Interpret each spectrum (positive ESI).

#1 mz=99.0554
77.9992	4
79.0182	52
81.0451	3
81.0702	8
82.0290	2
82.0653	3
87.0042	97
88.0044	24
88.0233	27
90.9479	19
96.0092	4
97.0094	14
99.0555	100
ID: Ion formula C4H7N2O+; adduct and structure open. A better scan would help confirm this. Much of the strong signal is not assigned to this ion. RT = 1.6 min

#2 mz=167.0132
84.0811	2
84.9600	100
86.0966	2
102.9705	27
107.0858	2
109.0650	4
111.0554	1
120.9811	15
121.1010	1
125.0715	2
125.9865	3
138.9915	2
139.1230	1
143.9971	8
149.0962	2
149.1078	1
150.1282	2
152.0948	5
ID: Likely inorganic or metal-containing ion. Estimated probability 0.80. RT = 1.9 min

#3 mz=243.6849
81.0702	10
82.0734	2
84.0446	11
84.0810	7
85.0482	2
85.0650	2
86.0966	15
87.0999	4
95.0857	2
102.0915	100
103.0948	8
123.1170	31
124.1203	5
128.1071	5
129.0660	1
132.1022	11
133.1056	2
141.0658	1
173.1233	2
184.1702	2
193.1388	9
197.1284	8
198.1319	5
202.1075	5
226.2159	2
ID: Unknown. RT = 1.9 min

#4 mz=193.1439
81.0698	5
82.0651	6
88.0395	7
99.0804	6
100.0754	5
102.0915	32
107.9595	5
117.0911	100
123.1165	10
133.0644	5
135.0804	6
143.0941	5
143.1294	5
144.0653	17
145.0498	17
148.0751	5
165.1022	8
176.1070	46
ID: Ion formula C9H21O4+; adduct and structure open. A better scan would help confirm this. RT = 1.8 min

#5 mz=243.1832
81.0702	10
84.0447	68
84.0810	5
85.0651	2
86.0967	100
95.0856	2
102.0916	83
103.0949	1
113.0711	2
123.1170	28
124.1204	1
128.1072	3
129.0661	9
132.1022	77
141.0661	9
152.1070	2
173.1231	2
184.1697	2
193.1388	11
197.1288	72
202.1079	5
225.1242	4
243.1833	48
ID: Low-mass fragments fit 132.1022 C6H14NO2+, 123.1170 C9H15+, 102.0916 C5H12NO+, 86.0967 C5H12N+, 84.0447 C4H6NO+. Often a marker: 86.0967 (leucine or isoleucine immonium), 84.0447 (glutamate or glutamine fragment); isomers are possible. RT = 1.9 min

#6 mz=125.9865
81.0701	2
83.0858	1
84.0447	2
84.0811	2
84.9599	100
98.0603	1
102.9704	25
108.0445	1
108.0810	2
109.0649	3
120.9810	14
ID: Reads as calcium adduct ion (CaC3H4NO2+). Estimated probability 0.65. RT = 1.9 min

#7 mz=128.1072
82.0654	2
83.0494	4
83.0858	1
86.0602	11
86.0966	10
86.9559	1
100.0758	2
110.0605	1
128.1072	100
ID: Mass differences fit C2H4 to 100.0758, C2H2O to 86.0966, C3H6 to 86.0602, C2H7N to 83.0494. Ion C7H14NO+, likely [M+H]+ of C7H13NO; structure open. Estimated probability 0.88. RT = 1.8 min

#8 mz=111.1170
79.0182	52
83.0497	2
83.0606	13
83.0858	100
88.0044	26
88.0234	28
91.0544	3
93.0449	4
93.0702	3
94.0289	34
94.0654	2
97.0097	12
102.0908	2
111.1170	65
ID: Mass differences fit C2H4 to 83.0858. Ion formula C8H15+; adduct and structure open. A better scan would help confirm this. RT = 1.8 min

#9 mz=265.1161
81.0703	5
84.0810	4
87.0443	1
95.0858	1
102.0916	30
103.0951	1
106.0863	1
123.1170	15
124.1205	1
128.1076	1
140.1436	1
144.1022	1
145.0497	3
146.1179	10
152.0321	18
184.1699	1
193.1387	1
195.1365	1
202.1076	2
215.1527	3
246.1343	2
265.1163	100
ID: Ion C11H18N2NaO4+, likely [M+Na]+ of C11H18N2O4; structure open. Estimated probability 0.77. RT = 1.9 min.
Possible structures for C11H18N2O4 [M+Na]+ (probability): Pyroglutamylleucine, CC(C)CC(NC(=O)C1CCC(=O)N1)C(=O)O 0.10; CC(C)CC1NC(=O)C(CCC(=O)O)NC1=O 0.07; PyroglutamylIsoleucine, CCC(C)C(NC(=O)C1CCC(=O)N1)C(=O)O 0.05; something else 0.78

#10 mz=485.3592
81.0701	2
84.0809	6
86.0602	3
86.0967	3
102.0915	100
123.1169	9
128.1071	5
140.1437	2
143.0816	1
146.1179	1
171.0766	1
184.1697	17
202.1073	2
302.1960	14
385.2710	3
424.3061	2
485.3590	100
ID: Likely CC1(C)CC(OC(=O)CCC(=O)OC2CC(C)(C)N(CCO)C(C)(C)C2)CC(C)(C)N1CCO (C26H48N2O6, [M+H]+). Likely class: Piperidines. Estimated probability 0.71. RT = 1.8 min.
Possible structures for C26H48N2O6 [M+H]+ (probability): CC1(C)CC(OC(=O)CCC(=O)OC2CC(C)(C)N(CCO)C(C)(C)C2)CC(C)(C)N1CCO 0.71; CCON1C(C)(C)CC(OC(=O)CCC(=O)OC2CC(C)(C)N(OCC)C(C)(C)C2)CC1(C)C 0.04; something else 0.25

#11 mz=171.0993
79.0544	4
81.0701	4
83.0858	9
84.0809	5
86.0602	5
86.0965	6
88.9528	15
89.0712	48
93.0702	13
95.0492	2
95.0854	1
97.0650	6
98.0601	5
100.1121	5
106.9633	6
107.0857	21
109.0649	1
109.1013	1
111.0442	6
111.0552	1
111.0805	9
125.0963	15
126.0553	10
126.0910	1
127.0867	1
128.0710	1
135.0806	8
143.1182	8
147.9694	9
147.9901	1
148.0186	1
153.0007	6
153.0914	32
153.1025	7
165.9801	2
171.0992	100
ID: Low-mass fragments fit 126.0553 C6H8NO2+, 111.0442 C6H7O2+, 98.0601 C5H8NO+, 97.0650 C6H9O+. RT = 1.5 min

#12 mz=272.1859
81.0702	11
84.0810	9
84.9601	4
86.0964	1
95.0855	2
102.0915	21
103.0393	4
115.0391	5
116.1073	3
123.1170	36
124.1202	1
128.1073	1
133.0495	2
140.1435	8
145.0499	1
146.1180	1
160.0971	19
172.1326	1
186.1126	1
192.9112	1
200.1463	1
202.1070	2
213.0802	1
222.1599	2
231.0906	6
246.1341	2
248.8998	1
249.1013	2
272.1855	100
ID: Mass differences fit C5H8O4 to 140.1435. Ion C14H26NO4+, likely [M+H]+ of C14H25NO4; structure open. Estimated probability 0.86. RT = 1.8 min.
Possible structures for C14H25NO4 [M+H]+ (probability): CC1(C)CC(OC(=O)CCCC(=O)O)CC(C)(C)N1 0.34; COC(=O)CCC(=O)OC1CC(C)(C)NC(C)(C)C1 0.12; something else 0.54

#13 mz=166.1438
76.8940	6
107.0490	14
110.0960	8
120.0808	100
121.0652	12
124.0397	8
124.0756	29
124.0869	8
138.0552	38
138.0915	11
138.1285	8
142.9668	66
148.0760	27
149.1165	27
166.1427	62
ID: Mass differences fit NH3 to 149.1165. Tentative composition C7H20NO3+. A better scan would help confirm this. RT = 1.6 min

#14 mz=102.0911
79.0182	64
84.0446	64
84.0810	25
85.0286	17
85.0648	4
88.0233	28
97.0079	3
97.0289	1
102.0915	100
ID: Mass differences fit H2O to 84.0810. Ion formula C5H12NO+; adduct and structure open. RT = 1.7 min

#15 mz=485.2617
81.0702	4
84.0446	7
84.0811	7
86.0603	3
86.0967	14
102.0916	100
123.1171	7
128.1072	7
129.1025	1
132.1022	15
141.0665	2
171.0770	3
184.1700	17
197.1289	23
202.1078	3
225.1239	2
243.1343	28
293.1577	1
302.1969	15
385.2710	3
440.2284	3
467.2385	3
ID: Tentative composition C22H37N4O8+. A better scan would help confirm this. Estimated probability 0.80. RT = 1.9 min.
Possible structures for C11H18N2O4 [2M+H]+ (probability): Pyroglutamylleucine, CC(C)CC(NC(=O)C1CCC(=O)N1)C(=O)O 0.30; CC(C)CC1NC(=O)C(CCC(=O)O)NC1=O 0.07; PyroglutamylIsoleucine, CCC(C)C(NC(=O)C1CCC(=O)N1)C(=O)O 0.04; something else 0.59

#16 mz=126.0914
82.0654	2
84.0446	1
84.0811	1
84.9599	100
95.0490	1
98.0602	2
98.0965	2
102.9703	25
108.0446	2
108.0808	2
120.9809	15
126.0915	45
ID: Ion formula C7H12NO+; adduct and structure open. A better scan would help confirm this. Much of the strong signal is not assigned to this ion. RT = 1.7 min

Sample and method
Organism or sample type: Homo sapiens
Instrument: Q Exactive
Preparation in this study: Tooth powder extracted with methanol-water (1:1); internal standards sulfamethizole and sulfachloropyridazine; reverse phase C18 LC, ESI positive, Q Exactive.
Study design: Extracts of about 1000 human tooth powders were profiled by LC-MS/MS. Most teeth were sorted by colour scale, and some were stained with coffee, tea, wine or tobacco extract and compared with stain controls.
Clinical group: no disease reported
Material: tooth powder
Method: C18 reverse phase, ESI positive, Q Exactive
Extract: methanol-water (1:1)
Title: phase2 1000 teeth
Accession: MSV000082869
